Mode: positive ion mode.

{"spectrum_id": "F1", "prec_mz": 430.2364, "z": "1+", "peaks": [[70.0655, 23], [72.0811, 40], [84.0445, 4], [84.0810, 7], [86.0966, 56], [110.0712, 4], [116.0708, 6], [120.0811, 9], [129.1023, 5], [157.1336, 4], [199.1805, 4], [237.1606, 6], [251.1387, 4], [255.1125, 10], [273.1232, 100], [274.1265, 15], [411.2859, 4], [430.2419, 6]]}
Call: Best ion formula, uncertain: C23H32N3O5+. A better scan would help confirm this. Confidence 0.65. Observed at 158 s.
Assigned peaks: 273.1232 C15H17N2O3+ | 255.1125 C15H15N2O2+ | 251.1387 C13H19N2O3+ | 237.1606 C13H21N2O2+ | 157.1336 C8H17N2O+ | 116.0708 C5H10NO2+ | 110.0712 C5H8N3+ | 86.0966 C5H12N+ | 84.0810 C5H10N+ | 72.0811 C4H10N+ | 70.0655 C4H8N+

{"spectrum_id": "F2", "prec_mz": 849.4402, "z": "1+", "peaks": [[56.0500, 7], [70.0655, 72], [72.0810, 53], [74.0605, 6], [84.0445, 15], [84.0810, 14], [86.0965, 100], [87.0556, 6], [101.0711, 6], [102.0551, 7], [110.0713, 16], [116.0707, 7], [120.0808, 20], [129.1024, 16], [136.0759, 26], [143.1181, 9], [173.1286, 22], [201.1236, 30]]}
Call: By mass alone: 116.0707 C5H10NO2+, 102.0551 C4H8NO2+, 101.0711 C4H9N2O+, 87.0556 C3H7N2O+, 86.0965 C5H12N+, 84.0810 C5H10N+, 84.0445 C4H6NO+, 74.0605 C3H8NO+, 72.0810 C4H10N+, 70.0655 C4H8N+, 56.0500 C3H6N+. Often a marker: 86.0965 (leucine or isoleucine immonium), 70.0655 (proline immonium); isomers are possible. Observed at 158 s.

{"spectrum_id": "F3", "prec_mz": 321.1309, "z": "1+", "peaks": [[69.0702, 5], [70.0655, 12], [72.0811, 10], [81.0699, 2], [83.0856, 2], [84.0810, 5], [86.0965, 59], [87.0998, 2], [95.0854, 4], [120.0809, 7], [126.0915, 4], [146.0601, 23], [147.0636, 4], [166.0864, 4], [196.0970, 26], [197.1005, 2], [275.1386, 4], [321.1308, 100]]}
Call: By mass alone: 95.0854 C7H11+, 86.0965 C5H12N+, 84.0810 C5H10N+, 72.0811 C4H10N+, 70.0655 C4H8N+, 69.0702 C5H9+. Often a marker: 86.0965 (leucine or isoleucine immonium), 70.0655 (proline immonium); isomers are possible. Observed at 158 s.

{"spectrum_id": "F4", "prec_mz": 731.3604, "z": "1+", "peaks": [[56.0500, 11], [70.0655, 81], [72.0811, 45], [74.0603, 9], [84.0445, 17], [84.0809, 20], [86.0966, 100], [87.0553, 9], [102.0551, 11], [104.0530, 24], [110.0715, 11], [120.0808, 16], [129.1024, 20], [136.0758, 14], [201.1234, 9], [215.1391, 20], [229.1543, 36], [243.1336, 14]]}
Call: By mass alone: 102.0551 C4H8NO2+, 87.0553 C3H7N2O+, 86.0966 C5H12N+, 84.0809 C5H10N+, 84.0445 C4H6NO+, 74.0603 C3H8NO+, 72.0811 C4H10N+, 70.0655 C4H8N+, 56.0500 C3H6N+. Often a marker: 86.0966 (leucine or isoleucine immonium), 84.0809 (lysine or pipecolate immonium), 84.0445 (glutamate or glutamine fragment); isomers are possible. Observed at 158 s.

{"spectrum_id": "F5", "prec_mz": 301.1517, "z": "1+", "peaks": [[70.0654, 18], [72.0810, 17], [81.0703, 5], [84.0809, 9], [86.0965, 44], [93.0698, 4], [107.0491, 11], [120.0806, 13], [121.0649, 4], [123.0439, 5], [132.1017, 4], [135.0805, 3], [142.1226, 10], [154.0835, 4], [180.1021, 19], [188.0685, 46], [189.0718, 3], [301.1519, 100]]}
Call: By mass alone: 93.0698 C7H9+, 86.0965 C5H12N+, 84.0809 C5H10N+, 81.0703 C6H9+, 72.0810 C4H10N+, 70.0654 C4H8N+. Often a marker: 86.0965 (leucine or isoleucine immonium), 84.0809 (lysine or pipecolate immonium), 70.0654 (proline immonium); isomers are possible. Observed at 159 s.

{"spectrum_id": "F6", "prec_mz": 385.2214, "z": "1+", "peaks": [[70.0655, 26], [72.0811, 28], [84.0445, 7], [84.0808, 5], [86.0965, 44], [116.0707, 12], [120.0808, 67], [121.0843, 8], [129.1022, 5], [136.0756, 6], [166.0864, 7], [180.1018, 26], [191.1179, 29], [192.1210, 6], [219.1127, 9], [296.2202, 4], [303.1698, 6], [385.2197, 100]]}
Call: By mass alone: 116.0707 C5H10NO2+, 86.0965 C5H12N+, 84.0808 C5H10N+, 84.0445 C4H6NO+, 72.0811 C4H10N+, 70.0655 C4H8N+. Often a marker: 86.0965 (leucine or isoleucine immonium), 70.0655 (proline immonium); isomers are possible. Tentative formulas, best first: C21H29N4O3+, score 0.15. Observed at 160 s.

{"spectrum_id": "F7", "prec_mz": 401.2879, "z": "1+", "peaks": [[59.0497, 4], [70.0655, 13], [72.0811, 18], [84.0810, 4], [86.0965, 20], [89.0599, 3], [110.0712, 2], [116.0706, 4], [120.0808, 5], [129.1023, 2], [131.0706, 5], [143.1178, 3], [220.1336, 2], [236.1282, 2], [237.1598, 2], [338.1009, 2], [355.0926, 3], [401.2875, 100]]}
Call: By mass alone: 116.0706 C5H10NO2+, 89.0599 C4H9O2+, 86.0965 C5H12N+, 84.0810 C5H10N+, 72.0811 C4H10N+, 70.0655 C4H8N+, 59.0497 C3H7O+. Often a marker: 89.0599 (polyethylene glycol unit), 86.0965 (leucine or isoleucine immonium), 84.0810 (lysine or pipecolate immonium); isomers are possible. Observed at 160 s.

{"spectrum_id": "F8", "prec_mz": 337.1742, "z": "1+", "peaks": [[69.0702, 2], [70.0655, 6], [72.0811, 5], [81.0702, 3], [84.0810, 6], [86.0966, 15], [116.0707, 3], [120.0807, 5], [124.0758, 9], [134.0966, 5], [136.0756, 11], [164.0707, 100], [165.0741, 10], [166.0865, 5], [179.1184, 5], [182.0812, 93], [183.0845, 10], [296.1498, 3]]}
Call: Ion C17H25N2O5+, likely [M+H]+ of C17H24N2O5; structure open. A better scan would help confirm this. Confidence 0.78. Observed at 160 s.
Assigned peaks: 182.0812 C9H12NO3+ | 179.1184 C10H15N2O+ | 166.0865 C9H12NO2+ | 164.0707 C9H10NO2+ | 136.0756 C8H10NO+ | 134.0966 C9H12N+ | 124.0758 C7H10NO+ | 86.0966 C5H12N+ | 84.0810 C5H10N+ | 72.0811 C4H10N+ | 70.0655 C4H8N+

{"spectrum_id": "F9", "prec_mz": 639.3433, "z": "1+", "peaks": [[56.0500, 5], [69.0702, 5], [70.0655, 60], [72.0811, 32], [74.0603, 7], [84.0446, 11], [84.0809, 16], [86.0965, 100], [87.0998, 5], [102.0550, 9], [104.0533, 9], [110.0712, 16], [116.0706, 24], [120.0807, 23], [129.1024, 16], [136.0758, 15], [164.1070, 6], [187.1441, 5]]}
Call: By mass alone: 116.0706 C5H10NO2+, 102.0550 C4H8NO2+, 86.0965 C5H12N+, 84.0809 C5H10N+, 84.0446 C4H6NO+, 74.0603 C3H8NO+, 72.0811 C4H10N+, 70.0655 C4H8N+, 69.0702 C5H9+, 56.0500 C3H6N+. Often a marker: 86.0965 (leucine or isoleucine immonium), 84.0809 (lysine or pipecolate immonium), 70.0655 (proline immonium); isomers are possible. Observed at 161 s.

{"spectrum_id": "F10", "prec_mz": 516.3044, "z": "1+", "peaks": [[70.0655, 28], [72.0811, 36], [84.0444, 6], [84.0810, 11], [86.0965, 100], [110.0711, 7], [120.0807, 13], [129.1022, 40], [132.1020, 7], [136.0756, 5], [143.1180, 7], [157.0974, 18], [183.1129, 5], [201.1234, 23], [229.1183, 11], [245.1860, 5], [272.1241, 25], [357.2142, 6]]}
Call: Ion C23H42N5O8+, likely [M+H]+ of C23H41N5O8; structure open. Confidence 0.84. Observed at 161 s.
Assigned peaks: 357.2142 C16H29N4O5+ | 272.1241 C11H18N3O5+ | 245.1860 C12H25N2O3+ | 229.1183 C10H17N2O4+ | 201.1234 C9H17N2O3+ | 183.1129 C9H15N2O2+ | 157.0974 C7H13N2O2+ | 143.1180 C7H15N2O+ | 136.0756 C8H10NO+ | 132.1020 C6H14NO2+ | 110.0711 C5H8N3+ | 86.0965 C5H12N+ | 84.0810 C5H10N+ | 84.0444 C4H6NO+ | 72.0811 C4H10N+ | 70.0655 C4H8N+

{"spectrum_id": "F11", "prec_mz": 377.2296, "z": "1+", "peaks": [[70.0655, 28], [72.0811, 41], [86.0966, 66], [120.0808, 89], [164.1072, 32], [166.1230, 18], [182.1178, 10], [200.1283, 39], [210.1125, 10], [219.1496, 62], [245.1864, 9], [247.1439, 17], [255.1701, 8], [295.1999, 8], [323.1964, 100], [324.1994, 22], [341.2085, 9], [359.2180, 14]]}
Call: Ion C17H33N2O7+, likely [M+H]+ of C17H32N2O7; structure open. A better scan would help confirm this. Confidence 0.80. Observed at 161 s.
Assigned peaks: 359.2180 C17H31N2O6+ | 341.2085 C17H29N2O5+ | 323.1964 C17H27N2O4+ | 295.1999 C16H27N2O3+ | 255.1701 C13H23N2O3+ | 247.1439 C14H19N2O2+ | 245.1864 C12H25N2O3+ | 200.1283 C10H18NO3+ | 182.1178 C10H16NO2+ | 166.1230 C10H16NO+ | 164.1072 C10H14NO+ | 86.0966 C5H12N+ | 72.0811 C4H10N+ | 70.0655 C4H8N+

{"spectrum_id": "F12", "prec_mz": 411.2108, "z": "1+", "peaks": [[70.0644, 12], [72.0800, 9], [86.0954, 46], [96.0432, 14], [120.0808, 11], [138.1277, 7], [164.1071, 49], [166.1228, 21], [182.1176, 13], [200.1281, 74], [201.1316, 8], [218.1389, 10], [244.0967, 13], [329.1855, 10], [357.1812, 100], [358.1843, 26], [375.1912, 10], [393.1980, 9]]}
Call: Ion C20H31N2O7+, likely [M+H]+ of C20H30N2O7; structure open. A better scan would help confirm this. Confidence 0.85. Observed at 162 s.
Assigned peaks: 375.1912 C20H27N2O5+ | 357.1812 C20H25N2O4+ | 329.1855 C19H25N2O3+ | 218.1389 C10H20NO4+ | 200.1281 C10H18NO3+ | 182.1176 C10H16NO2+ | 166.1228 C10H16NO+ | 164.1071 C10H14NO+ | 138.1277 C9H16N+ | 96.0432 C5H6NO+ | 86.0954 C5H12N+ | 72.0800 C4H10N+ | 70.0644 C4H8N+

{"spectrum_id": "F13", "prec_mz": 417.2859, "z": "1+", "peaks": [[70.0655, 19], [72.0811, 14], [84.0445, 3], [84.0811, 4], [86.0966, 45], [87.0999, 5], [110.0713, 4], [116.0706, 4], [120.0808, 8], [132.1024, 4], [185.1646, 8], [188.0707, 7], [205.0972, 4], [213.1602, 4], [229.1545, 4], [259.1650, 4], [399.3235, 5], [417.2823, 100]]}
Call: By mass alone: 116.0706 C5H10NO2+, 86.0966 C5H12N+, 84.0811 C5H10N+, 84.0445 C4H6NO+, 72.0811 C4H10N+, 70.0655 C4H8N+. Often a marker: 86.0966 (leucine or isoleucine immonium), 70.0655 (proline immonium); isomers are possible. Observed at 162 s.

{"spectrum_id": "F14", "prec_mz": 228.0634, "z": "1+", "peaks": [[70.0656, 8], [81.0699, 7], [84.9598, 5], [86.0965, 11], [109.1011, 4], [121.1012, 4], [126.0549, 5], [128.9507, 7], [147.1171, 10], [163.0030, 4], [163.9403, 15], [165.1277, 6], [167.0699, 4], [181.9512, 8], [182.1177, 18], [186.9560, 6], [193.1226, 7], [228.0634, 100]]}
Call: Probably not a sample metabolite as such: iron adduct ion, FeC4H18N3O4+. A better scan would help confirm this. Confidence 0.75. Observed at 163 s.

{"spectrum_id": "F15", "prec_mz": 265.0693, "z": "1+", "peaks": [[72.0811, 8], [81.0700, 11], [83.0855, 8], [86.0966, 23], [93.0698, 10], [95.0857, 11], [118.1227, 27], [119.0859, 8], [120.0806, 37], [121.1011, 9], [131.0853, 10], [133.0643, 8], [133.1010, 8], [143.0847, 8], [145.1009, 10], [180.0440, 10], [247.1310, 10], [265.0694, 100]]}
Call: Best ion formula, uncertain: C12H10N4NaO2+. Another ion of the same compound would help confirm this. Observed at 163 s.

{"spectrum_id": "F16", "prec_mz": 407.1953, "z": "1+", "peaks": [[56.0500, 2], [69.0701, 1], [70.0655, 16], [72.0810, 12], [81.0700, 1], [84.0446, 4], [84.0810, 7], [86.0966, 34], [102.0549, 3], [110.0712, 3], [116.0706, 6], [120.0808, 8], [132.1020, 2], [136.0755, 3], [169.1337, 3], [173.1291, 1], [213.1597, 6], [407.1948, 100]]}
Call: By mass alone: 116.0706 C5H10NO2+, 102.0549 C4H8NO2+, 86.0966 C5H12N+, 84.0810 C5H10N+, 84.0446 C4H6NO+, 72.0810 C4H10N+, 70.0655 C4H8N+. Often a marker: 86.0966 (leucine or isoleucine immonium), 84.0810 (lysine or pipecolate immonium), 70.0655 (proline immonium); isomers are possible. Tentative formulas, best first: C24H27N2O4+, score 0.37. Observed at 163 s.

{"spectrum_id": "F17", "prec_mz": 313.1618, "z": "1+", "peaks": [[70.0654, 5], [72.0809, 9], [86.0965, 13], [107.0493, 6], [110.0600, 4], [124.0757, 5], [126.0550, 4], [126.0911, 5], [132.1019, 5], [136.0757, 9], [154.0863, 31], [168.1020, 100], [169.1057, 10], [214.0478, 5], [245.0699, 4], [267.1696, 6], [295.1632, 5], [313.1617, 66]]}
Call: By mass alone: 86.0965 C5H12N+, 72.0809 C4H10N+. Observed at 163 s.

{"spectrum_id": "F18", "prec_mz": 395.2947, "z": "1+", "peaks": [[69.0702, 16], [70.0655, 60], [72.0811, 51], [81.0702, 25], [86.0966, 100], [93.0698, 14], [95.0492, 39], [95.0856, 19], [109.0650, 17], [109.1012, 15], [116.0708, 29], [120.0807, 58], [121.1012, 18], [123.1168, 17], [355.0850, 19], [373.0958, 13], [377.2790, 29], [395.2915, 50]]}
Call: By mass alone: 123.1168 C9H15+, 121.1012 C9H13+, 116.0708 C5H10NO2+, 109.1012 C8H13+, 95.0856 C7H11+, 93.0698 C7H9+, 86.0966 C5H12N+, 81.0702 C6H9+, 72.0811 C4H10N+, 70.0655 C4H8N+, 69.0702 C5H9+. Often a marker: 86.0966 (leucine or isoleucine immonium), 70.0655 (proline immonium); isomers are possible. Observed at 163 s.

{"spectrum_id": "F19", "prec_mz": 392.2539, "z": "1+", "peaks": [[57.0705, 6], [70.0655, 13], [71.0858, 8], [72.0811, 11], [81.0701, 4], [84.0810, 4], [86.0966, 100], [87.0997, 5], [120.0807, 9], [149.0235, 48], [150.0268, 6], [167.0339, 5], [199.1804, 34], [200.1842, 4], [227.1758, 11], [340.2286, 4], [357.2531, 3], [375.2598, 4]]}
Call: Tentatively Leu-Leu-Phe, CC(C)CC(N)C(=O)NC(CC(C)C)C(=O)NC(Cc1ccccc1)C(=O)O or a related isomer (C21H33N3O4, [M+H]+). Confidence 0.52. Observed at 164 s.
Assigned peaks: 227.1758 C12H23N2O2+ | 199.1804 C11H23N2O+ | 167.0339 C8H7O4+ | 149.0235 C8H5O3+ | 86.0966 C5H12N+ | 81.0701 C6H9+ | 72.0811 C4H10N+ | 71.0858 C5H11+ | 70.0655 C4H8N+ | 57.0705 C4H9+
Possible structures for C21H33N3O4 [M+H]+ (probability): Leu-Leu-Phe, CC(C)CC(N)C(=O)NC(CC(C)C)C(=O)NC(Cc1ccccc1)C(=O)O: 0.23 | Leu-Ile-Phe, CCC(C)C(NC(=O)C(N)CC(C)C)C(=O)NC(Cc1ccccc1)C(=O)O: 0.10 | Ile-Leu-Phe, CCC(C)C(N)C(=O)NC(CC(C)C)C(=O)NC(Cc1ccccc1)C(=O)O: 0.06 | Ile-Ile-Phe, CCC(C)C(N)C(=O)NC(C(=O)NC(Cc1ccccc1)C(=O)O)C(C)CC: 0.06 | none of these: 0.55

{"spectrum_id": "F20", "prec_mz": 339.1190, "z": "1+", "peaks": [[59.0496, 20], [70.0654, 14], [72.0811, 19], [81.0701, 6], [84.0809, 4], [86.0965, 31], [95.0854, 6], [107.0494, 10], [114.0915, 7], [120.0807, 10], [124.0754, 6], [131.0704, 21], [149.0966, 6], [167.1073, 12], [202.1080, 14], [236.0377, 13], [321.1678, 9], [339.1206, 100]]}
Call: By mass alone: 95.0854 C7H11+, 86.0965 C5H12N+, 84.0809 C5H10N+, 81.0701 C6H9+, 72.0811 C4H10N+, 70.0654 C4H8N+, 59.0496 C3H7O+. Often a marker: 86.0965 (leucine or isoleucine immonium), 70.0654 (proline immonium); isomers are possible. Tentative formulas, best first: C15H19N2O7+, score 0.28. Observed at 164 s.

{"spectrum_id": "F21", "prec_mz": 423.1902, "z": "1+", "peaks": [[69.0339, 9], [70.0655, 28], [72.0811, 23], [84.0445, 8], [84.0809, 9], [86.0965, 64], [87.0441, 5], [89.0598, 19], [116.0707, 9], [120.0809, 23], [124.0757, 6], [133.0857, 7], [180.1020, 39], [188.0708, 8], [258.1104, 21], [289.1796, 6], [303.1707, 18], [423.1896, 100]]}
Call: By mass alone: 116.0707 C5H10NO2+, 89.0598 C4H9O2+, 87.0441 C4H7O2+, 86.0965 C5H12N+, 84.0809 C5H10N+, 84.0445 C4H6NO+, 72.0811 C4H10N+, 70.0655 C4H8N+. Often a marker: 89.0598 (polyethylene glycol unit), 86.0965 (leucine or isoleucine immonium), 70.0655 (proline immonium); isomers are possible. Tentative formulas, best first: C24H27N2O5+, score 0.14. Observed at 165 s.

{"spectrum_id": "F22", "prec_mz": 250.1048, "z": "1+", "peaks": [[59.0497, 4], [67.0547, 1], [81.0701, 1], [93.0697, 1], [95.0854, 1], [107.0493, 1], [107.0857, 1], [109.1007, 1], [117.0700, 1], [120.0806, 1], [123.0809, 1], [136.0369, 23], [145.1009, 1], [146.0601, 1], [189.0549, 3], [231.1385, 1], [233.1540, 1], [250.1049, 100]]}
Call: Ion C11H17NNaO4+, likely [M+Na]+ of C11H17NO4; structure open. Confidence 0.88. Observed at 165 s.
Assigned peaks: 250.1049 precursor | 146.0601 C9H8NO+ | 136.0369 C5H7NNaO2+ | 117.0700 C9H9+ | 81.0701 C6H9+ | 59.0497 C3H7O+

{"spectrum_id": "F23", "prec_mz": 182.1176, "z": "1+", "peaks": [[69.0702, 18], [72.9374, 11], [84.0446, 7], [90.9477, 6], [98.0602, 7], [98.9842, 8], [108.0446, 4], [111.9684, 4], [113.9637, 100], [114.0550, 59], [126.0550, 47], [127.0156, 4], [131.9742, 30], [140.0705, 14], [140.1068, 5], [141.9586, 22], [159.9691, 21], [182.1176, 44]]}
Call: Best ion formula, uncertain: C10H16NO2+. A better scan would help confirm this. Some main peaks are unassigned, so the spectrum may be mixed. Observed at 166 s.

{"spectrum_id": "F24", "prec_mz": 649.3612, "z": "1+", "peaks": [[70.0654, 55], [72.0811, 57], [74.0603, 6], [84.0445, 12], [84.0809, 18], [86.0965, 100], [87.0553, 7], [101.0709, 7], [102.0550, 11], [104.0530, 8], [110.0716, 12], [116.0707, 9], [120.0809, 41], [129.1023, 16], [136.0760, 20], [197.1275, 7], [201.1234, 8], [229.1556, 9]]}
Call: By mass alone: 116.0707 C5H10NO2+, 102.0550 C4H8NO2+, 101.0709 C4H9N2O+, 87.0553 C3H7N2O+, 86.0965 C5H12N+, 84.0809 C5H10N+, 84.0445 C4H6NO+, 74.0603 C3H8NO+, 72.0811 C4H10N+, 70.0654 C4H8N+. Often a marker: 86.0965 (leucine or isoleucine immonium), 84.0809 (lysine or pipecolate immonium), 70.0654 (proline immonium); isomers are possible. Observed at 167 s.

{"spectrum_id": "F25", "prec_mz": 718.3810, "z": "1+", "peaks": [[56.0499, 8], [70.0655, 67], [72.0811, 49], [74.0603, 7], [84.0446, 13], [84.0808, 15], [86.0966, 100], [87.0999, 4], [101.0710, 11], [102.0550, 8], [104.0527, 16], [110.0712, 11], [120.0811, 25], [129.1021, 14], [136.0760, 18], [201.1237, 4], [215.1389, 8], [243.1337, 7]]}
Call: By mass alone: 102.0550 C4H8NO2+, 101.0710 C4H9N2O+, 86.0966 C5H12N+, 84.0808 C5H10N+, 84.0446 C4H6NO+, 74.0603 C3H8NO+, 72.0811 C4H10N+, 70.0655 C4H8N+, 56.0499 C3H6N+. Often a marker: 86.0966 (leucine or isoleucine immonium), 70.0655 (proline immonium); isomers are possible. Observed at 167 s.

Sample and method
Source: Mus musculus
Instrument: Q Exactive
Study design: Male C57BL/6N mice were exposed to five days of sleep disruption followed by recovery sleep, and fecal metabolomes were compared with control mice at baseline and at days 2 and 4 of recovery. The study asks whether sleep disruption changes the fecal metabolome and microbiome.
Material: feces
Method: C18 UHPLC, Q Exactive, positive mode
Strain: C57BL/6N
Project: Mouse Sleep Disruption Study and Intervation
